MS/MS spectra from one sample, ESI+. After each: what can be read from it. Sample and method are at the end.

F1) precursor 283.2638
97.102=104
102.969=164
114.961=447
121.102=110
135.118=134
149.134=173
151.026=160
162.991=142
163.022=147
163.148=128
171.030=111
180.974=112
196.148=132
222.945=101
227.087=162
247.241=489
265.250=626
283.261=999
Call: Composition C18H35O2+; not identified further. This scan alone may not settle the call. Eluted at 3.1 min.

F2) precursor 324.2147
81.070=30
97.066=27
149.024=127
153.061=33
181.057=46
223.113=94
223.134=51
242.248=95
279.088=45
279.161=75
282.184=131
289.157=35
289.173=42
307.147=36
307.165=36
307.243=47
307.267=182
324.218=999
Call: Best ion formula, uncertain: C18H30NO4+. This spectrum alone may not be enough to confirm it. Eluted at 3.1 min.

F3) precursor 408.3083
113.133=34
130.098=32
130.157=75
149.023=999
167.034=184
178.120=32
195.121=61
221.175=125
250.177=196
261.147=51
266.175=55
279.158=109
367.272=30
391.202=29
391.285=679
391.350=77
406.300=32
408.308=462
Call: C24H42NO4+; most likely C24H38O4 as [M+NH4]+. No structure assigned. Class: Benzene and substituted derivatives. Eluted at 3.1 min.
Annotated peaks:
  408.308 precursor
  391.285 C24H39O4+ (NH3 lost)
  279.158 C16H23O4+
  266.175 C15H24NO3+
  221.175 C11H25O4+
  167.034 C8H7O4+
  149.023 C8H5O3+
Structure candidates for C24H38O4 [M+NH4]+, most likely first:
  0.30 Bis(2-ethylhexyl) terephthalate, CCCCC(CC)COC(=O)c1ccc(C(=O)OCC(CC)CCCC)cc1
  0.09 bis(2-ethylhexyl) benzene-1,3-dicarboxylate, CCCCC(CC)COC(=O)c1cccc(C(=O)OCC(CC)CCCC)c1
  0.06 dioctyl benzene-1,4-dicarboxylate, CCCCCCCCOC(=O)c1ccc(C(=O)OCCCCCCCC)cc1
  0.04 bis(6-methylheptyl) benzene-1,3-dicarboxylate, CC(C)CCCCCOC(=O)c1cccc(C(=O)OCCCCCC(C)C)c1
  0.04 dioctyl benzene-1,3-dicarboxylate, CCCCCCCCOC(=O)c1cccc(C(=O)OCCCCCCCC)c1
  0.47 none of these

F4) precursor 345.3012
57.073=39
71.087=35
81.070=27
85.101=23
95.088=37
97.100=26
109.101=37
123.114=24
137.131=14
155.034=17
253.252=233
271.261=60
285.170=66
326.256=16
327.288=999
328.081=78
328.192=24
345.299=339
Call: C20H41O4+; most likely C20H40O4 as [M+H]+. No structure assigned. This scan alone may not settle the call. Eluted at 3.1 min.
Annotated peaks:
  345.299 precursor
  327.288 C20H39O3+ (H2O lost)
  253.252 C17H33O+ (C3H8O3 lost)

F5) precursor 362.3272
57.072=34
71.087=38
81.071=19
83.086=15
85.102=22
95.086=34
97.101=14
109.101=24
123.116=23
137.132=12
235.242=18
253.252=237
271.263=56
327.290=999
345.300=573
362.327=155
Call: Likely the lipid MG 17:0 (C20H40O4, [M+NH4]+). Eluted at 3.1 min.
Annotated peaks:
  362.327 precursor
  345.300 C20H41O4+ (NH3 lost)
  327.290 C20H39O3+ (H2O + NH3 lost)
  271.263 C17H35O2+ (C3H9NO2 lost)
  253.252 C17H33O+

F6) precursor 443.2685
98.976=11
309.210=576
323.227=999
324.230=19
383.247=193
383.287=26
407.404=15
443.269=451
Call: Neutral losses: C2H4O2 to 383.247. Ranked ion formulas (unconfirmed): C20H45O6P2+ (90% of fragment height). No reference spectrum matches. Eluted at 3.2 min.

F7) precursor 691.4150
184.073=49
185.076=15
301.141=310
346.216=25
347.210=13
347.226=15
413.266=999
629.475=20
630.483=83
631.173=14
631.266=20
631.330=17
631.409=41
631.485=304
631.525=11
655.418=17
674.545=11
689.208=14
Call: Best ion formula, uncertain: C40H60NaO8+. This scan alone may not settle the call. Eluted at 3.2 min.
Annotated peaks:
  301.141 C16H22NaO4+

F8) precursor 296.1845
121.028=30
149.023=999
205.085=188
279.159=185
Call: Likely Dibutyl phthalate, CCCCOC(=O)c1ccccc1C(=O)OCCCC or a close isomer (C16H22O4, [M+NH4]+). Eluted at 3.2 min.
Annotated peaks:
  279.159 C16H23O4+ (NH3 lost)
  149.023 C8H5O3+
Structure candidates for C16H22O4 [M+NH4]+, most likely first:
  0.45 Dibutyl phthalate, CCCCOC(=O)c1ccccc1C(=O)OCCCC
  0.03 Diisobutyl phthalate, CC(C)COC(=O)c1ccccc1C(=O)OCC(C)C
  0.52 none of these

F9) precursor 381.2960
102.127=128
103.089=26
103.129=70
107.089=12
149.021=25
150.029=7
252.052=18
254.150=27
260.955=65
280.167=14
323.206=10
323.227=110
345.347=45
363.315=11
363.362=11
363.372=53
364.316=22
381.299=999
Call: Small ions: 102.127 C6H16N+. No formula scored well. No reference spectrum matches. Eluted at 3.3 min.

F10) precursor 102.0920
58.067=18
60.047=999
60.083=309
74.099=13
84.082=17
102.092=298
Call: Best ion formula, uncertain: C5H12NO+. Eluted at 3.3 min.

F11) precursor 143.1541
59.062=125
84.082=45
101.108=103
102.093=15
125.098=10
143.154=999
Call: C8H19N2+; most likely C8H18N2 as [M+H]+. No structure assigned. Class: Organonitrogen compounds. Eluted at 3.4 min.
Annotated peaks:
  143.154 precursor
  101.108 C5H13N2+ (C3H6 lost)
  84.082 C5H10N+ (C3H9N lost)
Structure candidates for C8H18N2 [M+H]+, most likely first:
  0.06 N,N'-di(propan-2-yl)ethene-1,2-diamine, CC(C)NC=CNC(C)C
  0.06 N,N'-di(propan-2-yl)ethanimidamide, CC(=NC(C)C)NC(C)C
  0.88 none of these

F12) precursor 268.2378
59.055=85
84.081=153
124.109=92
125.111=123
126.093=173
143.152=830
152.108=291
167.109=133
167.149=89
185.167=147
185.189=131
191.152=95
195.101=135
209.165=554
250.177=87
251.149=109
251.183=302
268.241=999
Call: Neutral losses: C3H9N to 209.165. Small ions: 152.108 C9H14NO+, 84.081 C5H10N+. No formula scored well. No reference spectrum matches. Eluted at 3.4 min.

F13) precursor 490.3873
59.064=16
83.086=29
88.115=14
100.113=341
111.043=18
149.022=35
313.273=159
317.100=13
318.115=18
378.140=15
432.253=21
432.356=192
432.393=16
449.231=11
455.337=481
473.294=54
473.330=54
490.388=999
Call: Best ion formula, uncertain: C30H52NO4+. This scan alone may not settle the call. Eluted at 3.4 min.

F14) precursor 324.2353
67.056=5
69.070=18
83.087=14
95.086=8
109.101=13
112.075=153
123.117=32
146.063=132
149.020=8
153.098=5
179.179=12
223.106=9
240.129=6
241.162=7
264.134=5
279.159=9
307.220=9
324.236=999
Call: Best ion formula, uncertain: C19H34NOS+. Eluted at 3.5 min.
Annotated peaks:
  324.236 precursor
  241.162 C14H25OS+ (C5H9N lost)
  179.179 C13H23+
  146.063 C6H12NOS+
  123.117 C9H15+
  112.075 C6H10NO+
  109.101 C8H13+
  95.086 C7H11+
  69.070 C5H9+

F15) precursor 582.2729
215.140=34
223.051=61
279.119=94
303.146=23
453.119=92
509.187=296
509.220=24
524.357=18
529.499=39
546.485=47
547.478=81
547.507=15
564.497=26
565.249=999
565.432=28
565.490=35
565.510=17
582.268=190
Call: Best ion formula, uncertain: C29H46NO7P2+. Eluted at 3.5 min.
Annotated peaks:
  582.268 precursor
  565.249 C29H43O7P2+ (NH3 lost)
  509.187 C25H35O7P2+ (C4H11N lost)
  223.051 C11H12O3P+

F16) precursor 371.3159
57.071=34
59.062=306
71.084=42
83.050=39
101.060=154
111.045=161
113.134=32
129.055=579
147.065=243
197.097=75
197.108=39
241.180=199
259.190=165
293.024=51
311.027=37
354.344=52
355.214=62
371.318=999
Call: C22H43O4+; most likely C22H42O4 as [M+H]+. No structure assigned. Class: Fatty Acyls. This scan alone may not settle the call. Eluted at 3.6 min.
Annotated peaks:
  371.318 precursor
  259.190 C14H27O4+
  241.180 C14H25O3+
  147.065 C6H11O4+
  129.055 C6H9O3+
  101.060 C5H9O2+
Structure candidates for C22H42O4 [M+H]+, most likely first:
  0.29 Dioctyl adipate, CCCCCCCCOC(=O)CCCCC(=O)OCCCCCCCC
  0.17 Di(2-ethylhexyl) adipate, CCCCC(CC)COC(=O)CCCCC(=O)OCC(CC)CCCC
  0.54 none of these

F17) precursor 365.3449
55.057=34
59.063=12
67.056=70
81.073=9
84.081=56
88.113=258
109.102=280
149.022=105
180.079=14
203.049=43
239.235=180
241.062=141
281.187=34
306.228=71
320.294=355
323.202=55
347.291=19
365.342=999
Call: Small ions: 88.113 C5H14N+, 84.081 C5H10N+. No formula scored well. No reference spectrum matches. Eluted at 3.6 min.

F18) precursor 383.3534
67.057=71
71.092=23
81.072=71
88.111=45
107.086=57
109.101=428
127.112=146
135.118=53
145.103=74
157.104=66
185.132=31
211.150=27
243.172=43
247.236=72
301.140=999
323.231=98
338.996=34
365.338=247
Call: Small ions: 127.112 C8H15O+, 109.101 C8H13+, 107.086 C8H11+. No formula scored well. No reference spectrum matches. Eluted at 3.6 min.

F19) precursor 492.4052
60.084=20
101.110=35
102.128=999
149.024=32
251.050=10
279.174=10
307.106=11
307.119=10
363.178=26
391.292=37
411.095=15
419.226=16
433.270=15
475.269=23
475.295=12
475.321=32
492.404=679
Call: Small ions: 102.128 C6H16N+. Ranked ion formulas (unconfirmed): C30H54NO4+ (42% of fragment height). If right, neutral C30H53NO4, [M+H]+. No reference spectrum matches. Eluted at 3.7 min.

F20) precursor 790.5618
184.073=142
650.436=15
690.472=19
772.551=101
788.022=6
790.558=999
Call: Best ion formula, uncertain: C42H81NO10P+. Class: Glycerophospholipids. Eluted at 3.7 min.
Annotated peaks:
  790.558 precursor
  772.551 C42H79NO9P+ (H2O lost)
  690.472 C36H69NO9P+
  650.436 C33H65NO9P+
  184.073 C5H15NO4P+

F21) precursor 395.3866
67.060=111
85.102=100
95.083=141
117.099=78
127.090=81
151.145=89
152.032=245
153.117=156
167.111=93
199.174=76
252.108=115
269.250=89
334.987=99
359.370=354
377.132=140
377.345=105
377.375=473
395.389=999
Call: Best ion formula, uncertain: C26H51O2+. Eluted at 3.7 min.

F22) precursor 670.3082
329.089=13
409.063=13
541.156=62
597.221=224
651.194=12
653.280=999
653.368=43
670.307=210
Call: Neutral losses: NH3 to 653.280. Ranked ion formulas (unconfirmed): C32H48NO14+ (86% of fragment height). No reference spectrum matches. Eluted at 3.7 min.

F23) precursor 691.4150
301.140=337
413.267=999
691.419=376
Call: Best ion formula, uncertain: C40H60NaO8+. This scan alone may not settle the call. Eluted at 3.9 min.
Annotated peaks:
  691.419 precursor
  301.140 C16H22NaO4+

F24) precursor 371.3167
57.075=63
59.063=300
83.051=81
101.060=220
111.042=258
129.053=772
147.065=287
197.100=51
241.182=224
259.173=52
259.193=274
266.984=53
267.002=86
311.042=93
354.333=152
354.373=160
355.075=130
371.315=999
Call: Best ion formula, uncertain: C22H43O4+. This scan alone may not settle the call. Eluted at 3.9 min.

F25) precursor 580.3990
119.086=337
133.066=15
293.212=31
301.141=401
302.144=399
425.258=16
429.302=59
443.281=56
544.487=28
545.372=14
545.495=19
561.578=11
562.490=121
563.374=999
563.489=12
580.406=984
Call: Neutral losses: NH3 to 563.374. Small ions: 119.086 C9H11+. No formula scored well. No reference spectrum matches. Eluted at 3.9 min.

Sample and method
Run type: pooled QC
Method: QTOF positive mode
Title: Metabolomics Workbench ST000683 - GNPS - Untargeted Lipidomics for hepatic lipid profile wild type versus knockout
Keywords: Metabolomics Workbench, ST000683, MS analysis
